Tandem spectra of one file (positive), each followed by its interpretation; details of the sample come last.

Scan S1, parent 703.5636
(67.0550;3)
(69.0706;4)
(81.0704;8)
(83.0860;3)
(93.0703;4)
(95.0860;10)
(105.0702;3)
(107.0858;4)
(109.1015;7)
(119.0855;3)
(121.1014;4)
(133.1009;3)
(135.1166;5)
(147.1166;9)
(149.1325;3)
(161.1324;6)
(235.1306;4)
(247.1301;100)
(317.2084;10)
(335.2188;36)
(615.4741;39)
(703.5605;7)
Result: Best ion formula, uncertain: C45H76NaO4+. Elutes at 1425 s.

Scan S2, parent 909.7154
(67.0550;38) [C5H7+]
(69.0706;38) [C5H9+]
(79.0547;17) [C6H7+]
(81.0705;39) [C6H9+]
(83.0861;25) [C6H11+]
(91.0547;11) [C7H7+]
(93.0704;25) [C7H9+]
(95.0860;41) [C7H11+]
(97.1016;17) [C7H13+]
(107.0858;13) [C8H11+]
(109.1015;21) [C8H13+]
(121.1014;17)
(135.1164;18)
(247.1304;36)
(335.2190;25)
(539.3697;23)
(567.4022;24)
(575.5026;11) [C35H68NaO4+]
(597.4852;13)
(627.4550;11)
(821.6249;100)
(909.7140;11) [C55H98NaO8+ precursor]
Result: Best ion formula, uncertain: C55H98NaO8+. Estimated probability 0.80. Elutes at 1406 s.

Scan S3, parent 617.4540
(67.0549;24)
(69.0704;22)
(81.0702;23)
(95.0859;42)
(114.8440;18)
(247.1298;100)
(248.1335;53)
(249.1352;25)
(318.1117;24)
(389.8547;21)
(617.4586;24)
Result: Small ions: 95.0859 C7H11+, 81.0702 C6H9+, 69.0704 C5H9+, 67.0549 C5H7+. No confident formula. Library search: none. Elutes at 1424 s.

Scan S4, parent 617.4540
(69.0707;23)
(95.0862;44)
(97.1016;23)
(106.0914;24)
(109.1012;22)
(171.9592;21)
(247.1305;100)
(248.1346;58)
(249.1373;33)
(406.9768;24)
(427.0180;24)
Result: Small ions: 109.1012 C8H13+, 97.1016 C7H13+, 95.0862 C7H11+. No confident formula. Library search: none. Elutes at 1428 s.

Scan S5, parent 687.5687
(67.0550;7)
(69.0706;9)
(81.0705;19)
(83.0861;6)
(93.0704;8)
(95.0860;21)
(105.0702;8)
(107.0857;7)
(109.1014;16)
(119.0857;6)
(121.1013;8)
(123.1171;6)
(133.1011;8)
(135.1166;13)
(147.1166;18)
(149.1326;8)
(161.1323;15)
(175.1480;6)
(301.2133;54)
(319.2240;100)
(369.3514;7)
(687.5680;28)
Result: Best ion formula, uncertain: C45H76NaO3+. Elutes at 1433 s.

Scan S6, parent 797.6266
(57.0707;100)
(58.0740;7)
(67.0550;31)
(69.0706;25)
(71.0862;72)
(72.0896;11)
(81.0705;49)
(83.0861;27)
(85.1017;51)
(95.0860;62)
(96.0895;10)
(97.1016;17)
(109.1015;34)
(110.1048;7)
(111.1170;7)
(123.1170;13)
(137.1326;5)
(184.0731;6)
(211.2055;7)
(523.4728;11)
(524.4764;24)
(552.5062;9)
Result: Small ions: 137.1326 C10H17+, 123.1170 C9H15+, 111.1170 C8H15+, 109.1015 C8H13+, 97.1016 C7H13+, 95.0860 C7H11+, 85.1017 C6H13+, 83.0861 C6H11+, 81.0705 C6H9+, 71.0862 C5H11+, 69.0706 C5H9+. No confident formula. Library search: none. Elutes at 1405 s.

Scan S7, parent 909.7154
(67.0550;59) [C5H7+]
(69.0706;47) [C5H9+]
(71.0862;24) [C5H11+]
(79.0549;34) [C6H7+]
(81.0705;68) [C6H9+]
(83.0861;45) [C6H11+]
(93.0703;36) [C7H9+]
(95.0859;67) [C7H11+]
(97.1016;23) [C7H13+]
(107.0858;21) [C8H11+]
(109.1015;46) [C8H13+]
(121.1011;23)
(123.1167;16) [C9H15+]
(135.1168;18)
(181.0468;16)
(247.1301;35)
(335.2186;44)
(565.3846;18)
(627.4567;22)
(655.4896;17)
(821.6262;100)
(909.7134;25) [C55H98NaO8+ precursor]
Result: Best ion formula, uncertain: C55H98NaO8+. Estimated probability 0.80. Elutes at 1414 s.

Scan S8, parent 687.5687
(67.0550;44) [C5H7+]
(69.0706;31) [C5H9+]
(71.0863;31) [C5H11+]
(81.0705;87) [C6H9+]
(83.0862;43) [C6H11+]
(93.0702;44) [C7H9+]
(95.0860;100) [C7H11+]
(105.0703;39) [C8H9+]
(107.0858;45) [C8H11+]
(109.1015;95) [C8H13+]
(119.0857;40) [C9H11+]
(121.1013;36)
(123.1169;30) [C9H15+]
(133.1009;36) [C10H13+]
(135.1168;56)
(147.1166;78) [C11H15+]
(149.1325;42) [C11H17+]
(161.1324;72) [C12H17+]
(175.1480;26) [C13H19+]
(301.2131;42)
(319.2242;71)
(369.3521;31) [C27H45+]
Result: Best ion formula, uncertain: C45H76NaO3+. A better scan would help confirm this. Estimated probability 0.75. Elutes at 1429 s.

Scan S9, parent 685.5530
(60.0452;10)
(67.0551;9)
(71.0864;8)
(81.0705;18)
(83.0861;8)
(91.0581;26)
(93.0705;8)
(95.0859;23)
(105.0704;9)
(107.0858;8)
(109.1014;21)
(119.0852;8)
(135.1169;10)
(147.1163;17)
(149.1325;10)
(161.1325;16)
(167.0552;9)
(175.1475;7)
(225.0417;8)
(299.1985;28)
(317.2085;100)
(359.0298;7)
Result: Best ion formula, uncertain: C45H74NaO3+. Elutes at 1407 s.

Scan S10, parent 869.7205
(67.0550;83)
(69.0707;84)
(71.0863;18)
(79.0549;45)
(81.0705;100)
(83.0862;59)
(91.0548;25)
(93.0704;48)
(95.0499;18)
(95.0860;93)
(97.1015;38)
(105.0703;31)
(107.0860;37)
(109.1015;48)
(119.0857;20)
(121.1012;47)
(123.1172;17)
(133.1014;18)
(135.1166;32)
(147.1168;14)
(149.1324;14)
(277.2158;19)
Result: Small ions: 133.1014 C10H13+, 123.1172 C9H15+, 119.0857 C9H11+, 109.1015 C8H13+, 107.0860 C8H11+, 105.0703 C8H9+, 97.1015 C7H13+, 95.0860 C7H11+, 95.0499 C6H7O+, 93.0704 C7H9+, 91.0548 C7H7+, 83.0862 C6H11+, 81.0705 C6H9+, 79.0549 C6H7+, 71.0863 C5H11+. Possible markers: 91.0548 (benzyl or tropylium). No confident formula. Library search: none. Elutes at 1406 s.

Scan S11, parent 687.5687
(57.0706;28) [C4H9+]
(67.0549;32) [C5H7+]
(69.0705;42) [C5H9+]
(81.0705;73) [C6H9+]
(83.0862;30) [C6H11+]
(93.0703;44) [C7H9+]
(95.0860;100) [C7H11+]
(105.0700;36) [C8H9+]
(107.0859;44) [C8H11+]
(109.1014;64) [C8H13+]
(119.0856;37) [C9H11+]
(121.1015;32)
(123.1168;33) [C9H15+]
(133.1008;32) [C10H13+]
(135.1168;48)
(147.1167;89) [C11H15+]
(149.1324;27) [C11H17+]
(161.1324;51) [C12H17+]
(175.1479;31) [C13H19+]
(301.2134;40)
(319.2241;41)
(369.3492;29)
Result: Best ion formula, uncertain: C45H76NaO3+. A better scan would help confirm this. Estimated probability 0.75. Elutes at 1424 s.

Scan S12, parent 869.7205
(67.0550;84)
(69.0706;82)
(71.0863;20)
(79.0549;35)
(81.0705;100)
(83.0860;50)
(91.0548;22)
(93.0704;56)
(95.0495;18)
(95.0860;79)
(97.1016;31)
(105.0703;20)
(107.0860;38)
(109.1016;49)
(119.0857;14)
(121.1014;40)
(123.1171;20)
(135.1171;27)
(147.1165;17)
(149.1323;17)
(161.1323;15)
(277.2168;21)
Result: Small ions: 123.1171 C9H15+, 119.0857 C9H11+, 109.1016 C8H13+, 107.0860 C8H11+, 105.0703 C8H9+, 97.1016 C7H13+, 95.0860 C7H11+, 95.0495 C6H7O+, 93.0704 C7H9+, 91.0548 C7H7+, 83.0860 C6H11+, 81.0705 C6H9+, 79.0549 C6H7+, 71.0863 C5H11+, 69.0706 C5H9+. Possible markers: 91.0548 (benzyl or tropylium). No confident formula. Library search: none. Elutes at 1410 s.

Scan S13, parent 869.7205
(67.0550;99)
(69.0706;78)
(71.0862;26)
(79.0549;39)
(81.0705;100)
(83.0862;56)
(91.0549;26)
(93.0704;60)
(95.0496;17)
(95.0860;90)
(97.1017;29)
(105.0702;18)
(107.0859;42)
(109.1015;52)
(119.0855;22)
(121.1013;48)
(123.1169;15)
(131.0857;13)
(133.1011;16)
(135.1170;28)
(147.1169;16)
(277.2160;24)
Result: Small ions: 131.0857 C10H11+, 123.1169 C9H15+, 109.1015 C8H13+, 107.0859 C8H11+, 105.0702 C8H9+, 97.1017 C7H13+, 95.0860 C7H11+, 95.0496 C6H7O+, 93.0704 C7H9+, 91.0549 C7H7+, 83.0862 C6H11+, 81.0705 C6H9+, 79.0549 C6H7+, 71.0862 C5H11+, 69.0706 C5H9+, 67.0550 C5H7+. Possible markers: 91.0549 (benzyl or tropylium). No confident formula. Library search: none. Elutes at 1414 s.

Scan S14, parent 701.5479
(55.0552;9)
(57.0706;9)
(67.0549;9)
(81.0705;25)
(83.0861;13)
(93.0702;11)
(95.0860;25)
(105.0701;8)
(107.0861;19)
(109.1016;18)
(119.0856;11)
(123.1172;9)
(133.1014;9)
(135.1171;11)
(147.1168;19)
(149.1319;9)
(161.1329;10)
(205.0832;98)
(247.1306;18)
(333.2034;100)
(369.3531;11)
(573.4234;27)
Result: Small ions: 161.1329 C12H17+, 133.1014 C10H13+, 123.1172 C9H15+, 119.0856 C9H11+, 109.1016 C8H13+, 107.0861 C8H11+, 105.0701 C8H9+, 95.0860 C7H11+, 93.0702 C7H9+, 83.0861 C6H11+, 81.0705 C6H9+, 67.0549 C5H7+. No confident formula. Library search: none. Elutes at 1408 s.

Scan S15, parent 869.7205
(67.0550;78) [C5H7+]
(69.0706;63) [C5H9+]
(71.0863;39) [C5H11+]
(79.0548;60) [C6H7+]
(81.0344;25) [C5H5O+]
(81.0705;100) [C6H9+]
(83.0861;46) [C6H11+]
(91.0548;25) [C7H7+]
(93.0704;75) [C7H9+]
(95.0497;36) [C6H7O+]
(95.0860;90) [C7H11+]
(97.1017;29) [C7H13+]
(105.0704;36) [C8H9+]
(107.0856;48) [C8H11+]
(109.1015;44) [C8H13+]
(119.0860;28) [C9H11+]
(121.1015;47)
(133.1010;36) [C10H13+]
(135.1166;46)
(151.1118;47) [C10H15O+]
(179.1430;49) [C12H19O+]
(277.2157;47) [C16H30NaO2+]
Result: Best ion formula, uncertain: C53H98NaO7+. The call may need more than this one scan. Estimated probability 0.54. Elutes at 1431 s.

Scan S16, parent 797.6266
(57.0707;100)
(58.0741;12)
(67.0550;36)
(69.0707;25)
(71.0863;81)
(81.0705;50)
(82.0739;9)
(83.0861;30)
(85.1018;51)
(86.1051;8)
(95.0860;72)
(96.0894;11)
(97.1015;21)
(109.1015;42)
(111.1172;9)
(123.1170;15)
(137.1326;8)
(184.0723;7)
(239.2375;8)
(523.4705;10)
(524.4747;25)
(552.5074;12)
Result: Small ions: 137.1326 C10H17+, 123.1170 C9H15+, 111.1172 C8H15+, 109.1015 C8H13+, 97.1015 C7H13+, 95.0860 C7H11+, 85.1018 C6H13+, 83.0861 C6H11+, 81.0705 C6H9+, 71.0863 C5H11+, 67.0550 C5H7+. No confident formula. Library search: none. Elutes at 1410 s.

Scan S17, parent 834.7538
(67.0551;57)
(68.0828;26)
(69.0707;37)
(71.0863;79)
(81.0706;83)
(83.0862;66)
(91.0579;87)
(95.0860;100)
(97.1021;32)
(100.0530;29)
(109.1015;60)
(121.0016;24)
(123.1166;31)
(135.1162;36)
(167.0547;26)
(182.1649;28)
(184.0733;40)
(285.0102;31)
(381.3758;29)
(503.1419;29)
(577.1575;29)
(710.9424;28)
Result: Small ions: 109.1015 C8H13+, 95.0860 C7H11+, 83.0862 C6H11+, 81.0706 C6H9+. No confident formula. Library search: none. Elutes at 1407 s.

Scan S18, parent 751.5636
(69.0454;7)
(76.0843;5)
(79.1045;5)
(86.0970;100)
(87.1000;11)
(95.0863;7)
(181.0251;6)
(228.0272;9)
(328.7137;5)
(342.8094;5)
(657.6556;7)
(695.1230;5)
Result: Small ions: 95.0863 C7H11+, 86.0970 C5H12N+, 69.0454 C3H5N2+. Possible markers: 86.0970 (leucine or isoleucine immonium). No confident formula. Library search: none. Elutes at 1431 s.

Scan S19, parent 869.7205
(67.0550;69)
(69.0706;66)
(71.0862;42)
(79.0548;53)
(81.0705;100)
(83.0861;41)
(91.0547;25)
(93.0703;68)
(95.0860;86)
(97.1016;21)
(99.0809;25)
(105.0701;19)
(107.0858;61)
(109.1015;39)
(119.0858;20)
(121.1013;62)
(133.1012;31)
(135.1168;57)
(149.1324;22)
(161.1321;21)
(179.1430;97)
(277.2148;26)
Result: Small ions: 119.0858 C9H11+, 109.1015 C8H13+, 107.0858 C8H11+, 105.0701 C8H9+, 99.0809 C6H11O+, 97.1016 C7H13+, 95.0860 C7H11+, 93.0703 C7H9+, 91.0547 C7H7+, 83.0861 C6H11+, 81.0705 C6H9+, 79.0548 C6H7+, 71.0862 C5H11+, 69.0706 C5H9+, 67.0550 C5H7+. Possible markers: 91.0547 (benzyl or tropylium). No confident formula. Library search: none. Elutes at 1427 s.

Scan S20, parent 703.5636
(67.0549;21) [C5H7+]
(69.0706;16) [C5H9+]
(79.0548;16) [C6H7+]
(81.0705;44) [C6H9+]
(93.0704;26) [C7H9+]
(95.0859;61) [C7H11+]
(105.0701;25) [C8H9+]
(107.0857;21) [C8H11+]
(109.1014;43) [C8H13+]
(119.0858;21) [C9H11+]
(121.1011;23)
(123.1171;17) [C9H15+]
(133.1009;21) [C10H13+]
(135.1164;22)
(147.1167;49) [C11H15+]
(149.1327;19) [C11H17+]
(161.1324;35) [C12H17+]
(209.1147;32)
(221.1146;100)
(247.1300;35)
(317.2078;58)
(335.2190;28)
Result: Best ion formula, uncertain: C45H76NaO4+. This ion alone may not settle the call. Estimated probability 0.67. Elutes at 1412 s.

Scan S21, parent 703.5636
(67.0550;20) [C5H7+]
(69.0707;20) [C5H9+]
(81.0705;51) [C6H9+]
(83.0861;21) [C6H11+]
(93.0704;30) [C7H9+]
(95.0861;57) [C7H11+]
(105.0702;23) [C8H9+]
(107.0857;19) [C8H11+]
(109.1014;45) [C8H13+]
(119.0857;22) [C9H11+]
(121.1012;21)
(123.1167;18) [C9H15+]
(133.1012;22) [C10H13+]
(135.1168;24)
(147.1166;48) [C11H15+]
(149.1323;19) [C11H17+]
(161.1324;36) [C12H17+]
(209.1145;34)
(221.1147;100) [C11H18NaO3+]
(247.1306;32) [C13H20NaO3+]
(317.2083;59)
(335.2188;30)
Result: Best ion formula, uncertain: C45H76NaO4+. This ion alone may not settle the call. Estimated probability 0.68. Elutes at 1416 s.

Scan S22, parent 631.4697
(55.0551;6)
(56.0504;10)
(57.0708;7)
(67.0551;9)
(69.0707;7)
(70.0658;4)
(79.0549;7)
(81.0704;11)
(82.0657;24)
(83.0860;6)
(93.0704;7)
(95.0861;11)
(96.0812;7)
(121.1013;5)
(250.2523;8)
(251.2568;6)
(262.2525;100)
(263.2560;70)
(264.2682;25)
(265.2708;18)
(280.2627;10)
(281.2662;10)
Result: Small ions: 96.0812 C6H10N+, 95.0861 C7H11+, 93.0704 C7H9+, 83.0860 C6H11+, 82.0657 C5H8N+, 81.0704 C6H9+, 79.0549 C6H7+. No confident formula. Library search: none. Elutes at 1407 s.

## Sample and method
Organism: Homo sapiens
Mass spectrometer: Q Exactive Plus
Run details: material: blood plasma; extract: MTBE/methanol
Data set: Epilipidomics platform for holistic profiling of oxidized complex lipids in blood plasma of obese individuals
